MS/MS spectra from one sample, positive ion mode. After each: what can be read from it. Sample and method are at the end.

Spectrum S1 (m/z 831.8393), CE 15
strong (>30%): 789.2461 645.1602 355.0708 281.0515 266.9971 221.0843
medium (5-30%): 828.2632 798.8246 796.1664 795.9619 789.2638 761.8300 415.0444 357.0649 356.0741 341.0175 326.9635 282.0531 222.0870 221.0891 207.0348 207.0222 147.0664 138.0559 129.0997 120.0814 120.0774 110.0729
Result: Small ions: 138.0559 C7H8NO2+, 120.0814 C8H10N+. The spectrum may be mixed. tR 13.0 min.

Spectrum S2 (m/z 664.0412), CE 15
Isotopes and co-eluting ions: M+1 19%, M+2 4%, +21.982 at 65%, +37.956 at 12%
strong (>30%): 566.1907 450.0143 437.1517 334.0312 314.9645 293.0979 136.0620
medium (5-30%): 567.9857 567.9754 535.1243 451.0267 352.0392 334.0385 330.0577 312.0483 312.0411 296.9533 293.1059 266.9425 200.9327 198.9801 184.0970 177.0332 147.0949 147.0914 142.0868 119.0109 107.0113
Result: Small ions: 142.0868 C7H12NO2+, 136.0620 C5H6N5+. Possible markers: 136.0620 (protonated adenine). tR 12.2 min.

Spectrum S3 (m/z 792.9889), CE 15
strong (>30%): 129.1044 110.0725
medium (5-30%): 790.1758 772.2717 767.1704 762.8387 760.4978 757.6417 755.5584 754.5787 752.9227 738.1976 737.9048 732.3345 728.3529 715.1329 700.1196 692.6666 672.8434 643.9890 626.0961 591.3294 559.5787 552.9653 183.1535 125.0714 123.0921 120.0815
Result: Small ions: 125.0714 C6H9N2O+, 123.0921 C7H11N2+, 120.0815 C8H10N+. Possible markers: 120.0815 (phenylalanine immonium). The spectrum may be mixed. tR 13.6 min.

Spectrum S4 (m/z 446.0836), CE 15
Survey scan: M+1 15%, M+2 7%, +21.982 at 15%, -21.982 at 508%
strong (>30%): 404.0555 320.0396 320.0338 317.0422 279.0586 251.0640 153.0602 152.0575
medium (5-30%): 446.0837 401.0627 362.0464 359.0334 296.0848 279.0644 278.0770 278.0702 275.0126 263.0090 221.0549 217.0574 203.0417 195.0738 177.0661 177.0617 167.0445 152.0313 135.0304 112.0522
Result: Neutral losses: C5H7NO3 to 317.0422. Small ions: 135.0304 C5H3N4O+. tR 12.1 min.

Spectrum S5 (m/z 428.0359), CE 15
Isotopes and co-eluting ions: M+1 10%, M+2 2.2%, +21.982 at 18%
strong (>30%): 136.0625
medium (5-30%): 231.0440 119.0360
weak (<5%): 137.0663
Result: Tentatively Adenosine 5'-diphosphate, Nc1ncnc2c1ncn2C1OC(COP(=O)(O)OP(=O)(O)O)C(O)C1O (C10H15N5O10P2, [M+H]+). Estimated probability 0.67. tR 12.2 min.
Chance of each structure for C10H15N5O10P2 [M+H]+: Adenosine 5'-diphosphate, Nc1ncnc2c1ncn2C1OC(COP(=O)(O)OP(=O)(O)O)C(O)C1O (67%) | Adenosine 3',5'-diphosphate, Nc1ncnc2c1ncn2C1OC(COP(=O)(O)O)C(OP(=O)(O)O)C1O (5%) | something else (28%)
Assigned peaks: m/z 136.0625 C5H6N5+ | m/z 119.0360 C5H3N4+

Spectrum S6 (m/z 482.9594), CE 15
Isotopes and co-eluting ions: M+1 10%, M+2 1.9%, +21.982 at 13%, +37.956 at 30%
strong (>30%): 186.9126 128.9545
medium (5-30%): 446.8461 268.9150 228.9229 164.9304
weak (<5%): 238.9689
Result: Likely inorganic or metal-containing ion. Estimated probability 0.80. tR 11.6 min.

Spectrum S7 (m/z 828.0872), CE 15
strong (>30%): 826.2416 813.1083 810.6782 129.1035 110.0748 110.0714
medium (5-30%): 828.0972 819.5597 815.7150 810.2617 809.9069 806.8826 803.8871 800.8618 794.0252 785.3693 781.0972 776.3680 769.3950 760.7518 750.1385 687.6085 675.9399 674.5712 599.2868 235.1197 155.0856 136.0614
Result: Small ions: 155.0856 C12H11+, 110.0714 C5H8N3+. Possible markers: 110.0714 (histidine immonium). The spectrum may be mixed. tR 13.6 min.

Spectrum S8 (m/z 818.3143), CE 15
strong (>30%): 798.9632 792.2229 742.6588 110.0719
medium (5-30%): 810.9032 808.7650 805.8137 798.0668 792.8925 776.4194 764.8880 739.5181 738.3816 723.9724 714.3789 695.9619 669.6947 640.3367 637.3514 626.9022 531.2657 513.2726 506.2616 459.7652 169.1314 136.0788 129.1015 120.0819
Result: Small ions: 120.0819 C8H10N+, 110.0719 C5H8N3+. Possible markers: 120.0819 (phenylalanine immonium), 110.0719 (histidine immonium). The spectrum may be mixed. tR 13.4 min.

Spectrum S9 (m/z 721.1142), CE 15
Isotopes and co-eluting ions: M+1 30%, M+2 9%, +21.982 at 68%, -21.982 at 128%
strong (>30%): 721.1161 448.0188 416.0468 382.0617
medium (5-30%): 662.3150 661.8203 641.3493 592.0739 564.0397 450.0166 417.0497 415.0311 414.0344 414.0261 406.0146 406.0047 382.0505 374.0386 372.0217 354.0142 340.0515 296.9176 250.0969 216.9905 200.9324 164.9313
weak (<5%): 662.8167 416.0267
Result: Neutral losses: C5H7NO3 to 592.0739. Tentative formulas, best first: C34H29N2O12S2+ 0.14. tR 11.9 min.

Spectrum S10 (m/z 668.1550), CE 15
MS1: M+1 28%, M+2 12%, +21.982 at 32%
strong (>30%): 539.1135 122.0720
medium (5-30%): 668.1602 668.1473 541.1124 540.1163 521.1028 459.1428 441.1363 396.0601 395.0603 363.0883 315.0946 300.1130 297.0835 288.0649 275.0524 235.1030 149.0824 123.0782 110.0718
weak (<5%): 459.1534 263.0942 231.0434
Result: Neutral losses: C5H7NO3 to 539.1135. Small ions: 149.0824 C7H9N4+, 122.0720 C6H8N3+, 110.0718 C5H8N3+. tR 11.9 min.

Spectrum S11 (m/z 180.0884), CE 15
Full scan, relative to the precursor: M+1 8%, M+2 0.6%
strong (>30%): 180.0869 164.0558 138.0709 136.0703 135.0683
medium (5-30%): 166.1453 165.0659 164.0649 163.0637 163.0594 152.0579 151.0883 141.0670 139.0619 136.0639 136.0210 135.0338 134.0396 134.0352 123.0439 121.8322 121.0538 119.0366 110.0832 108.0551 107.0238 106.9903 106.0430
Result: Neutral losses: NH3 to 163.0637, C2H4 to 152.0579, CH3NO to 135.0683. Small ions: 139.0619 C5H7N4O+, 107.0238 C5H3N2O+. tR 11.3 min.

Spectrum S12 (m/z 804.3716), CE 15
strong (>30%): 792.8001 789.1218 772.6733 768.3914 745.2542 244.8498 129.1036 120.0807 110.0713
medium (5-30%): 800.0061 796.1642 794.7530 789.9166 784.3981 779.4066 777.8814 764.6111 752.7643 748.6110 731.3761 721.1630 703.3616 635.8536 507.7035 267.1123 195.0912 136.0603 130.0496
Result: Small ions: 120.0807 C8H10N+, 110.0713 C5H8N3+. Possible markers: 120.0807 (phenylalanine immonium), 110.0713 (histidine immonium). The spectrum may be mixed. tR 13.6 min.

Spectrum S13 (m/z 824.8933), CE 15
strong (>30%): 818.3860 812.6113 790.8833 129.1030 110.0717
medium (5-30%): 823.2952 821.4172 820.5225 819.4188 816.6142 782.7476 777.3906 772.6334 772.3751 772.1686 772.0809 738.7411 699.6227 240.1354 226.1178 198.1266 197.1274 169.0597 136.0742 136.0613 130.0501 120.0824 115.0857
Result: Small ions: 130.0501 C5H8NO3+, 129.1030 C6H13N2O+, 110.0717 C5H8N3+. Possible markers: 110.0717 (histidine immonium). The spectrum may be mixed. tR 13.6 min.

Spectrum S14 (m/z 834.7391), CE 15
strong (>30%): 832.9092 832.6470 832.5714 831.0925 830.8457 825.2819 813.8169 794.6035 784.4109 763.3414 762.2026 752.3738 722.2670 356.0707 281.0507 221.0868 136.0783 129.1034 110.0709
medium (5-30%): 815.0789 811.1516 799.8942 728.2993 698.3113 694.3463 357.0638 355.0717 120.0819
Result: Small ions: 129.1034 C6H13N2O+, 120.0819 C8H10N+. Possible markers: 120.0819 (phenylalanine immonium). The spectrum may be mixed. tR 13.7 min.

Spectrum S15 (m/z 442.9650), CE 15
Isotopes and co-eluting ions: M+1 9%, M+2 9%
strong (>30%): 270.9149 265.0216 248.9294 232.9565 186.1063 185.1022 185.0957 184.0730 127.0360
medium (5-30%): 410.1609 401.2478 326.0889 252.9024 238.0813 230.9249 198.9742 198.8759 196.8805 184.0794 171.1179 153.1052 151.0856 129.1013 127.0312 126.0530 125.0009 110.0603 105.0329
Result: Small ions: 171.1179 C13H15+, 110.0603 C6H8NO+. tR 11.3 min.

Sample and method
Acquired on: Waters SYNAPT G2-S
